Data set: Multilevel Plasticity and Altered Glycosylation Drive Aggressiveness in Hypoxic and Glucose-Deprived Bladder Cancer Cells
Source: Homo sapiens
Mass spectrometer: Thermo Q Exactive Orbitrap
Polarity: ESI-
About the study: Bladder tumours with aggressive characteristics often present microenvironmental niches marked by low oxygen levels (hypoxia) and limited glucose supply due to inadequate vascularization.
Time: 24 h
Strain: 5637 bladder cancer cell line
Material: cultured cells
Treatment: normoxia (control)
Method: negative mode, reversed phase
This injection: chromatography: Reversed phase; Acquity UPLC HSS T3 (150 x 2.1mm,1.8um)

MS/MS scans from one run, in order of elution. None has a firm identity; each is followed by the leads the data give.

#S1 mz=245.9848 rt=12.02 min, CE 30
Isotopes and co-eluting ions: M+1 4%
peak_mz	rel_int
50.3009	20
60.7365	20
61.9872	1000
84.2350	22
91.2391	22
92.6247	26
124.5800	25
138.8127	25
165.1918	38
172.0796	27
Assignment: Likely inorganic or metal-containing ion. A better scan would help confirm this.

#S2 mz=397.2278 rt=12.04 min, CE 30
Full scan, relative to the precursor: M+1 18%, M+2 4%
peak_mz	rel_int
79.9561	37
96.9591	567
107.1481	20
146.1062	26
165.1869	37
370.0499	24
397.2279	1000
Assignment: Formula candidates: C18H37O7S- (59% of fragment height).

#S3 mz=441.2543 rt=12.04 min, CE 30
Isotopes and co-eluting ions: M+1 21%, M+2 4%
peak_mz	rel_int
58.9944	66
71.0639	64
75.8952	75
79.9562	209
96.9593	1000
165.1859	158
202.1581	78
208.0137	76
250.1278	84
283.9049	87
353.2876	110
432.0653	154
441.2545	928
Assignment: Formula candidates: C20H41O8S- (32% of fragment height).
